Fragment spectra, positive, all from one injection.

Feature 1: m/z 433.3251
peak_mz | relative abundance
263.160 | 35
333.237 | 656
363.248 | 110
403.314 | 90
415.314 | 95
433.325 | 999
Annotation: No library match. Ranked ion formulas (unconfirmed): C25H46NaO4+ (96% of fragment height); C22H45N2O6+ (73% of fragment height). Precursor loses H2O to 415.314, CH2O to 403.314. It comes off at 1145 s.

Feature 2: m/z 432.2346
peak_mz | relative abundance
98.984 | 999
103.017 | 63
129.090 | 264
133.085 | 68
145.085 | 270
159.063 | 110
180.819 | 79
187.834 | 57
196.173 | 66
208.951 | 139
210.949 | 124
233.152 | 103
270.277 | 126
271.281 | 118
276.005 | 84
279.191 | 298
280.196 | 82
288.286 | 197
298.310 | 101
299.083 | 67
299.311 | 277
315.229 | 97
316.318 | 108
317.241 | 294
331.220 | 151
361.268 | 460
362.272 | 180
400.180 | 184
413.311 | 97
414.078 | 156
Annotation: Ion formula probably C24H34NO6+. This scan alone may not settle the call. It comes off at 1082 s.

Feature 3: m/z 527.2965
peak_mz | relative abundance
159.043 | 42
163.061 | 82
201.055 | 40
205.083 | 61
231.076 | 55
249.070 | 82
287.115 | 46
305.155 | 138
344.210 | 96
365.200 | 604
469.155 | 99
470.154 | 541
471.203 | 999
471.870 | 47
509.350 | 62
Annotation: Ion formula probably C31H43O7+. This scan alone may not settle the call. Much of the strong signal is not assigned to this ion. It comes off at 1164 s.

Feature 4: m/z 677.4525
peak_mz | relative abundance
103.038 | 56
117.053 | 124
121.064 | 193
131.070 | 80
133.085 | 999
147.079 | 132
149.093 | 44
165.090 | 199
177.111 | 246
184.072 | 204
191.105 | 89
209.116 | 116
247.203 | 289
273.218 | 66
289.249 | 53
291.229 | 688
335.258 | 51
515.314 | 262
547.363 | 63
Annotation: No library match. Ranked ion formulas (unconfirmed): C34H65N2O11+ (91% of fragment height). By mass alone: 133.085 C6H13O3+, 131.070 C6H11O3+, 121.064 C8H9O+, 117.053 C5H9O3+, 103.038 C4H7O3+. It comes off at 1096 s.

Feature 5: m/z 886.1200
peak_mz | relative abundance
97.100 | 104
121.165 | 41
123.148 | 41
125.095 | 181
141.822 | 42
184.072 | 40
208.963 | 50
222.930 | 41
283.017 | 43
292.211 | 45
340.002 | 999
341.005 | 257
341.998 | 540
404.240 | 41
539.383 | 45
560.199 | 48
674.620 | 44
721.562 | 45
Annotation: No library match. No confident formula. By mass alone: 125.095 C8H13O+, 97.100 C7H13+. It comes off at 1092 s.

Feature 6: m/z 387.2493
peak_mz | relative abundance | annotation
93.069 | 49 | C7H9+
95.085 | 95 | C7H11+
99.043 | 183 | C5H7O2+
105.069 | 59 | C8H9+
107.086 | 38 | C8H11+
109.101 | 36 | C8H13+
111.080 | 49 | C7H11O+
119.085 | 74 | C9H11+
121.101 | 54 | C9H13+
131.084 | 47 | C10H11+
133.100 | 38 | C10H13+
135.116 | 49 | C10H15+
143.069 | 62 | C7H11O3+
161.133 | 48 | 
173.058 | 39 | C11H9O2+
203.060 | 67 | 
225.220 | 38 | C15H29O+ (C9H6O3 lost)
229.120 | 331 | C15H17O2+ (C9H18O2 lost)
233.152 | 708 | C15H21O2+ (C9H14O2 lost)
270.277 | 191 | 
275.081 | 42 | 
281.126 | 56 | 
285.182 | 285 | C19H25O2+ (C5H10O2 lost)
288.288 | 40 | 
313.177 | 129 | C20H25O3+ (C4H10O lost)
313.216 | 83 | 
315.227 | 169 | 
327.227 | 51 | 
330.297 | 75 | 
331.147 | 139 | 
331.186 | 187 | 
341.207 | 173 | 
351.203 | 384 | 
369.244 | 99 | 
370.269 | 106 | 
387.250 | 999 | C24H35O4+ precursor
Annotation: Ion C24H35O4+, likely [M+H]+ of C24H34O4; structure open. Estimated probability 0.71. It comes off at 1132 s.

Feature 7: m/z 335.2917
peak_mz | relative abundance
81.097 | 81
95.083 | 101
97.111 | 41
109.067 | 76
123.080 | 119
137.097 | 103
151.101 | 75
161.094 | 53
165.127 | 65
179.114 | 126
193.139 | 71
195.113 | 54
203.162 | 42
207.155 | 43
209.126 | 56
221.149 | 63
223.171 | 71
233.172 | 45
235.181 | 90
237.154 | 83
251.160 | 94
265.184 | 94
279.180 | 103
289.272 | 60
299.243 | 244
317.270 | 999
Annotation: The ion is C22H39O2+. This scan alone may not settle the call. Much of the strong signal is not assigned to this ion. It comes off at 1123 s.

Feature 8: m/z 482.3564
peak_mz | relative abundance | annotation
104.106 | 999 | C5H14NO+
184.072 | 195 | C5H15NO4P+
482.357 | 311 | C24H53NO6P+ precursor
Annotation: Likely the lipid LPC O-16:0 (C24H52NO6P, [M+H]+). Estimated probability 0.84. It comes off at 1167 s.

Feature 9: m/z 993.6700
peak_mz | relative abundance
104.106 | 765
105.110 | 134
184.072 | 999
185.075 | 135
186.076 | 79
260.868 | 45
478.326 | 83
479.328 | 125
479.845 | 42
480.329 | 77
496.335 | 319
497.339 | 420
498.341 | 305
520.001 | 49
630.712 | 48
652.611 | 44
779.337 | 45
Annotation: Ion formula probably C48H101N2O14P2+. What was isolated is the M+2 isotope of that ion. Estimated probability 0.61. It comes off at 1077 s.

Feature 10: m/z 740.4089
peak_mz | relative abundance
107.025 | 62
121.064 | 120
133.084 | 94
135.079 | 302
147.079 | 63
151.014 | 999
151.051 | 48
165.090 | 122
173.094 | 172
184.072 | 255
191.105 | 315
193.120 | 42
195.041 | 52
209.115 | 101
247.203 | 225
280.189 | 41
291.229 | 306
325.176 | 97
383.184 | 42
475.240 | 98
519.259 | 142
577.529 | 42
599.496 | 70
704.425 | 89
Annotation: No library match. No confident formula. By mass alone: 135.079 C9H11O+, 121.064 C8H9O+. It comes off at 1155 s.

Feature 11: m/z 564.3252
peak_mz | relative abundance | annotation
121.064 | 237 | C8H9O+
147.079 | 44 | C10H11O+
151.014 | 999 | 
165.090 | 210 | C10H13O2+
195.040 | 51 | 
209.116 | 98 | C12H17O3+
247.204 | 157 | C17H27O+
291.229 | 164 | C19H31O2+
Annotation: Ion formula probably C25H52NNaO9P+. This ion alone may not settle the call. Estimated probability 0.55. It comes off at 1072 s.

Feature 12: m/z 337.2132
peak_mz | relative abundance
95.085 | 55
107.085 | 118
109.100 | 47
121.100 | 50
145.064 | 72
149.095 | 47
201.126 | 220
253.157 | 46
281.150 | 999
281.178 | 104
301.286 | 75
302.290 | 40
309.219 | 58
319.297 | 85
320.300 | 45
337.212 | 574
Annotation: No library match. No confident formula. By mass alone: 121.100 C9H13+, 107.085 C8H11+, 95.085 C7H11+. It comes off at 1076 s.

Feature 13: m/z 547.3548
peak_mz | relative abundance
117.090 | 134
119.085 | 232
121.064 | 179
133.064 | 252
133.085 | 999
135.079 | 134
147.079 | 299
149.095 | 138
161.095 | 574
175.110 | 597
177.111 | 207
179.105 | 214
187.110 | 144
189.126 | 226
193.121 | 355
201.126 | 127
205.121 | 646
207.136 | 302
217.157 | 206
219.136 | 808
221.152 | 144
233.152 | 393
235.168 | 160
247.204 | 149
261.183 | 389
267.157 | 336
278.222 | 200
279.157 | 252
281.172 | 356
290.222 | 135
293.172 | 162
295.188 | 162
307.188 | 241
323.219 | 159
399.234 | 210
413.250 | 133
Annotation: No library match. Ranked ion formulas (unconfirmed): C27H51N2O9+ (96% of fragment height). By mass alone: 149.095 C10H13O+, 135.079 C9H11O+, 133.085 C6H13O3+, 121.064 C8H9O+, 119.085 C9H11+, 117.090 C6H13O2+. It comes off at 1080 s.

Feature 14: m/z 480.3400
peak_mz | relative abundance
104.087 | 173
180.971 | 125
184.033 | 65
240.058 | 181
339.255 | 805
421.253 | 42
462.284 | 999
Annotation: The ion is C24H51NO6P+. This scan alone may not settle the call. It comes off at 1152 s.

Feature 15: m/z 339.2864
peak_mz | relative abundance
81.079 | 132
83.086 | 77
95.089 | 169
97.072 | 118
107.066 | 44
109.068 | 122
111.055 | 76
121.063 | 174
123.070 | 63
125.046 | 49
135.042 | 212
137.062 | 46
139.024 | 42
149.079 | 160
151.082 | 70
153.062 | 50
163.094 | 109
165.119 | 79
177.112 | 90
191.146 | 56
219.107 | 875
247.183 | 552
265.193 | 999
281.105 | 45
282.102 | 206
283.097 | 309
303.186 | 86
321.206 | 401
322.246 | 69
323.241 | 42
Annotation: The ion is C21H39O3+. This scan alone may not settle the call. Much of the strong signal is not assigned to this ion. It comes off at 1092 s.

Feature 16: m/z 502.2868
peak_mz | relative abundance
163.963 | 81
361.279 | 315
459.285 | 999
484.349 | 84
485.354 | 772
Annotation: Ion formula probably C23H46NNaO7P+. This scan alone may not settle the call. It comes off at 1093 s.

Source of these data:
Species: Homo sapiens
Acquired on: LTQ Orbitrap Velos
Preparation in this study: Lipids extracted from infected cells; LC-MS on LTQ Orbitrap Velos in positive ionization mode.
This injection: treatment: mock infection; strain: 2B4; method: lipidomics, positive ionization, LTQ Orbitrap Velos; time: 24 h post-infection; dose: MOI 5; material: cells
Study: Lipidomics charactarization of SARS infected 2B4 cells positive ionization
Keywords: proteomics
Accession: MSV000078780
